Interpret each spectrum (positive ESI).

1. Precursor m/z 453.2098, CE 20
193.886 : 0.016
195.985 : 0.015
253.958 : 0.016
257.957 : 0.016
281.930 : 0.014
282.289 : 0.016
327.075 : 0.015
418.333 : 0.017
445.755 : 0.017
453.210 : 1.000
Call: The ion is C18H38KO10+. This ion alone may not settle the call.

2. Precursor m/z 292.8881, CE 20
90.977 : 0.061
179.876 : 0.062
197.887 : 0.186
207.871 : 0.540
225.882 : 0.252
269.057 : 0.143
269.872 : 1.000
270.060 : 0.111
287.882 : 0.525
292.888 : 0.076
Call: Likely inorganic or metal-containing ion. Confidence 0.80.

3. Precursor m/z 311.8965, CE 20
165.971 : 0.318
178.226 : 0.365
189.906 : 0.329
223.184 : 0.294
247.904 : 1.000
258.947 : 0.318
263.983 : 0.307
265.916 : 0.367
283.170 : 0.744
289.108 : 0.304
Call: Likely inorganic or metal-containing ion. A better scan would help confirm this. Confidence 0.78.

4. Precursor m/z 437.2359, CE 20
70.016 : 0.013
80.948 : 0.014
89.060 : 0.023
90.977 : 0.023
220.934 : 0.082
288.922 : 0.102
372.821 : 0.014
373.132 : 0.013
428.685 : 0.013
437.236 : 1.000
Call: The ion is C18H38NaO10+. This ion alone may not settle the call.

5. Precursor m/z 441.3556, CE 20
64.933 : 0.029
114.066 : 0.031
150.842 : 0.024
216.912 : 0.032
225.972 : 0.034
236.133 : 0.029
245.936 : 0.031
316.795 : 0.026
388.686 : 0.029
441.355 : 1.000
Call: The ion is C24H50NaO5+. This ion alone may not settle the call.

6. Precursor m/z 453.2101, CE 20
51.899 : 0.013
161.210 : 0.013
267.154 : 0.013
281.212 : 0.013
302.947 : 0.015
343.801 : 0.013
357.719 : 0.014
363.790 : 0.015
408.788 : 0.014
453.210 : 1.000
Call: The ion is C18H38KO10+. This ion alone may not settle the call.

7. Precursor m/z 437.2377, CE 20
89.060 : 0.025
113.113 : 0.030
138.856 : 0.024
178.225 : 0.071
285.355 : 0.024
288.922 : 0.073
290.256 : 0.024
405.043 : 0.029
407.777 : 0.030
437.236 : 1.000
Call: Best ion formula, uncertain: C18H38NaO10+. This ion alone may not settle the call.

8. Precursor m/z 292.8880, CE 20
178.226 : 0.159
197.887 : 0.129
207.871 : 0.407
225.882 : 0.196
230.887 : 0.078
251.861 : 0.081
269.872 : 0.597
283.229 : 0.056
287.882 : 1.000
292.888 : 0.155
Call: Likely inorganic or metal-containing ion. Confidence 0.80.

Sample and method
Source given for the study: Homo sapiens
Dataset: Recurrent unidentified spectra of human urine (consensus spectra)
